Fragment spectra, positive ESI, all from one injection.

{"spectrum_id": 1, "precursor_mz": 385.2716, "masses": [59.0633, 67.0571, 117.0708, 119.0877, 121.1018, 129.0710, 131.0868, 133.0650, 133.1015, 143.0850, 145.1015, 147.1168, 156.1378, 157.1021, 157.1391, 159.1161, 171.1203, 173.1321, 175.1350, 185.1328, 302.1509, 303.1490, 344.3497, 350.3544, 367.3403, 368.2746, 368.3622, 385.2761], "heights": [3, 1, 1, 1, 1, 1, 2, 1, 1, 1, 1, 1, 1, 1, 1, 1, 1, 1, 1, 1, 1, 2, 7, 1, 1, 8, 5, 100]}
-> Best ion formula, uncertain: C25H37O3+. This scan alone may not settle the call. RT 4.5 min.

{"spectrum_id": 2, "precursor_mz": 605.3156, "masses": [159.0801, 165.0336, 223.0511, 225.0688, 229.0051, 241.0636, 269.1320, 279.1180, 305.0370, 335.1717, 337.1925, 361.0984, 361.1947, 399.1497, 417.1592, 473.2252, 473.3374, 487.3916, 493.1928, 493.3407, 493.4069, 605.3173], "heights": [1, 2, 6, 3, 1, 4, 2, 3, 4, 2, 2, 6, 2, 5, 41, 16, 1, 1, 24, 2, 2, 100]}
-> C33H51O6P2+; most likely C33H50O6P2 as [M+H]+. No structure assigned. RT 4.6 min.
Annotated peaks: 279.1180 C22H15+; 361.0984 C15H23O6P2+; 361.1947 C21H30O3P+; 399.1497 C19H29O5P2+; 417.1592 C19H31O6P2+; 493.1928 C25H35O6P2+; 605.3173 C33H51O6P2+ precursor
Chance of each structure for C33H50O6P2 [M+H]+: Bis (2,4-di-tert-butylphenyl) pentaerythritol diphosphite, CC(C)(C)c1ccc(OP2OCC3(CO2)COP(Oc2ccc(C(C)(C)C)cc2C(C)(C)C)OC3)c(C(C)(C)C)c1: 0.30; CC(C)(C)c1cccc(C(C)(C)C)c1OP1OCC2(CO1)COP(Oc1c(C(C)(C)C)cccc1C(C)(C)C)OC2: 0.11; CC(C)Cc1ccc(OP2OCC3(COP(Oc4ccc(C(C)(C)C)cc4CC(C)C)OC3)CO2)c(C(C)(C)C)c1: 0.08; other: 0.51

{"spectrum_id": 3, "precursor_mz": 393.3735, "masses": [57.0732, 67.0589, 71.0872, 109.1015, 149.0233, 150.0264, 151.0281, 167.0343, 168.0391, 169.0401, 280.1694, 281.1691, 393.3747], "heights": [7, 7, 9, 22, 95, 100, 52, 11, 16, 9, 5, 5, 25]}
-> Composition C26H49O2+; not identified further. This ion alone may not settle the call. Some main peaks are unassigned, so the spectrum may be mixed. RT 4.5 min.

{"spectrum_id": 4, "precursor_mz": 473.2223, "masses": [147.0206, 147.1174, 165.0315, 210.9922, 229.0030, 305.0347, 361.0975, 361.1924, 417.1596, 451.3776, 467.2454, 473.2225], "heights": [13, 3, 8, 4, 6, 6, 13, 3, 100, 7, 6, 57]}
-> Losses from the precursor: C4H8 to 417.1596. Candidate ion formulas, none certain: C23H39O6P2+, score 0.14. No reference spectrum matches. RT 4.6 min.

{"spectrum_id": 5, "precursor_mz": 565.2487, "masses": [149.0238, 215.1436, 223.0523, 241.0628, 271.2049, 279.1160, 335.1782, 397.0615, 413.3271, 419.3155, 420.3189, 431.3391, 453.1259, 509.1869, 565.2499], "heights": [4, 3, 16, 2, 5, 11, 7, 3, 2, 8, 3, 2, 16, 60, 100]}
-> Best ion formula, uncertain: C29H43O7P2+. RT 4.6 min.
Annotated peaks: 149.0238 C8H5O3+; 215.1436 C15H19O+; 223.0523 C11H12O3P+; 271.2049 C19H27O+; 397.0615 C17H19O7P2+; 419.3155 C26H43O4+; 453.1259 C21H27O7P2+; 509.1869 C25H35O7P2+ (C4H8 lost); 565.2499 C29H43O7P2+ precursor

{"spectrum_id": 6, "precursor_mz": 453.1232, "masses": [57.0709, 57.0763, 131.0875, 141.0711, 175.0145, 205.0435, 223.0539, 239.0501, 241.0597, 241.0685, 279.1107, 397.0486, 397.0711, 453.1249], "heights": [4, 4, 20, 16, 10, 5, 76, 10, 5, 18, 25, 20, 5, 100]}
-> Small ions: 141.0711 C11H9+, 57.0709 C4H9+. No formula scored well. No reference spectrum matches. RT 4.7 min.

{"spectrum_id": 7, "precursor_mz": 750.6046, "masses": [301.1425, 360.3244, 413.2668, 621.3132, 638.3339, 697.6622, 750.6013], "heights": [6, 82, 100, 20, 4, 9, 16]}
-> Candidate ion formulas, none certain: C48H80NO5+, score 0.29; C41H85NO8P+, score 0.11. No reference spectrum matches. RT 4.5 min.

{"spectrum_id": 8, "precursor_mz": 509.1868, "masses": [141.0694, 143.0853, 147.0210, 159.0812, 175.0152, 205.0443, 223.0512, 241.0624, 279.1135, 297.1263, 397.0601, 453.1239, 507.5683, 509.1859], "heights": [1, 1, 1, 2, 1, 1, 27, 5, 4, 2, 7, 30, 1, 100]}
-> Likely metal adduct ion. RT 4.7 min.

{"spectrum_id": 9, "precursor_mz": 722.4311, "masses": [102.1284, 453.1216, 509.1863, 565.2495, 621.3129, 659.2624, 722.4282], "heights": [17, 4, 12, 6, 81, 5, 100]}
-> Small ions: 102.1284 C6H16N+. Candidate ion formulas, none certain: C35H64NO14+, score 0.15. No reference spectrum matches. RT 4.7 min.

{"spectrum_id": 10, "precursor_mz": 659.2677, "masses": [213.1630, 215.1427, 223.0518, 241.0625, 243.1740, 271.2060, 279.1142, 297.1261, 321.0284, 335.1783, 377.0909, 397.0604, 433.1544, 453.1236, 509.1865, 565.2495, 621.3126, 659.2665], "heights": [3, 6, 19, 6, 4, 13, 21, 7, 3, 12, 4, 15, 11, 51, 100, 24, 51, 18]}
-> Best ion formula, uncertain: C33H50KO7P2+. RT 4.6 min.

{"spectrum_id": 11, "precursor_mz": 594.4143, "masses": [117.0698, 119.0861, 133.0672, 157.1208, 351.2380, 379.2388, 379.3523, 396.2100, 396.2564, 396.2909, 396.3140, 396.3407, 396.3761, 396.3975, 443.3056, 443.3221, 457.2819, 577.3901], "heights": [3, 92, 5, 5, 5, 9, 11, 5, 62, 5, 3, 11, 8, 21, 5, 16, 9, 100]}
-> Losses from the precursor: NH3 to 577.3901. Small ions: 119.0861 C9H11+. No formula scored well. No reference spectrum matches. RT 4.3 min.

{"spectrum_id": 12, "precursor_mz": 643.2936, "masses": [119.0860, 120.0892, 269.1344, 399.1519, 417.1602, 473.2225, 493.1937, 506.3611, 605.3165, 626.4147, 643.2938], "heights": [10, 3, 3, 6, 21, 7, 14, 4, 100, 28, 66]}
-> Best ion formula, uncertain: C33H50NaO7P2+. This scan alone may not settle the call. Some main peaks are unassigned, so the spectrum may be mixed. RT 4.6 min.

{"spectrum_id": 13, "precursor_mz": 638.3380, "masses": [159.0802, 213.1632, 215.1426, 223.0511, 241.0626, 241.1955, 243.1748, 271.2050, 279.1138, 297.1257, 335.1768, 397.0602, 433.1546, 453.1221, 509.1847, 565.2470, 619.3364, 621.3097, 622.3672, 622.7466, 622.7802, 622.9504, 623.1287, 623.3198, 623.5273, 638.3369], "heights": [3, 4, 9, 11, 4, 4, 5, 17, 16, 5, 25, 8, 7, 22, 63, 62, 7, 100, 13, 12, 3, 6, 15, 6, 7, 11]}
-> Best ion formula, uncertain: C33H54NO7P2+. RT 4.6 min.
Annotated peaks: 213.1632 C16H21+; 215.1426 C15H19O+; 241.0626 C11H14O4P+; 241.1955 C18H25+; 243.1748 C17H23O+; 271.2050 C19H27O+; 397.0602 C17H19O7P2+; 433.1546 C19H31O7P2+; 453.1221 C21H27O7P2+; 509.1847 C25H35O7P2+; 565.2470 C29H43O7P2+ (C4H11N lost); 621.3097 C33H51O7P2+ (NH3 lost); 638.3369 C33H54NO7P2+ precursor
Chance of each structure for C33H50O7P2 [M+NH4]+: CC(C)(C)c1ccc(OP2OCC3(CO2)COP(=O)(Oc2ccc(C(C)(C)C)cc2C(C)(C)C)OC3)c(C(C)(C)C)c1: 0.39; other: 0.61

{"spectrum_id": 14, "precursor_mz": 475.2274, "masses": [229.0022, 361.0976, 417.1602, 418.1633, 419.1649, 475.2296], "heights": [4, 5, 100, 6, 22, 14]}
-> Losses from the precursor: C4H8 to 419.1649. Candidate ion formulas, none certain: C25H35N2O5S+, score 0.12. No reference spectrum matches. RT 4.6 min.

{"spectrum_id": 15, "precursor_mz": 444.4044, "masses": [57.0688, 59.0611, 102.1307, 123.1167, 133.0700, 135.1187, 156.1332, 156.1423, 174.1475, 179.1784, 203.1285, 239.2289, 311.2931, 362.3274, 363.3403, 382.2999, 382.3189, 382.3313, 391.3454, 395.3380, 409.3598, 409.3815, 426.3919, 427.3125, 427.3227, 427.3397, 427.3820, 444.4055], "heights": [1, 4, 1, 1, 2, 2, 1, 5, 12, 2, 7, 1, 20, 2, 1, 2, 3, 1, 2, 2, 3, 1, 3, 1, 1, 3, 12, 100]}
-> Best ion formula, uncertain: C26H54NO4+. This scan alone may not settle the call. RT 4.4 min.

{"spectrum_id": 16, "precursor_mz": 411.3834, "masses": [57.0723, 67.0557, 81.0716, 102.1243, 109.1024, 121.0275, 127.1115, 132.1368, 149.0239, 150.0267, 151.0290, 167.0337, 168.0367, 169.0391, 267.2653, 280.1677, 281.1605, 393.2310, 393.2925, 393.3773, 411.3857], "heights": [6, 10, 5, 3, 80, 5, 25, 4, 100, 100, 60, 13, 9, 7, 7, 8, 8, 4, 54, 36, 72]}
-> C26H51O3+; most likely C26H50O3 as [M+H]+. No structure assigned. RT 4.5 min.

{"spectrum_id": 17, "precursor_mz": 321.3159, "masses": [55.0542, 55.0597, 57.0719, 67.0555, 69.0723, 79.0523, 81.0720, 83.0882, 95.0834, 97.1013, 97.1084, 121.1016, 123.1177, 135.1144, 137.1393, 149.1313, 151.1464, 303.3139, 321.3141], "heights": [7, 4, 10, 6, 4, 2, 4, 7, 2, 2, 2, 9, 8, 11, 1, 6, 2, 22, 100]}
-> Best ion formula, uncertain: C22H41O+. This scan alone may not settle the call. RT 4.5 min.

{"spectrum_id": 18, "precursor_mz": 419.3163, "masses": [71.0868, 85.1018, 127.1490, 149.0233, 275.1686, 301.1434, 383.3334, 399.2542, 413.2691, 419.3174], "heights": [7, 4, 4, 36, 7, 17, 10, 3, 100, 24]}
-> Composition C26H43O4+; not identified further. This scan alone may not settle the call. Some main peaks are unassigned, so the spectrum may be mixed. RT 4.9 min.

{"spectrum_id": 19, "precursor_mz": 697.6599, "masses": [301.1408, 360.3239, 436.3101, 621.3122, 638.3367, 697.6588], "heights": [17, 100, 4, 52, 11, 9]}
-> Composition C44H86N2NaO2+; not identified further. This scan alone may not settle the call. RT 4.5 min.
Annotated peaks: 360.3239 C22H43NNaO+; 697.6588 C44H86N2NaO2+ precursor

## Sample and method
Run type: pooled QC
Title: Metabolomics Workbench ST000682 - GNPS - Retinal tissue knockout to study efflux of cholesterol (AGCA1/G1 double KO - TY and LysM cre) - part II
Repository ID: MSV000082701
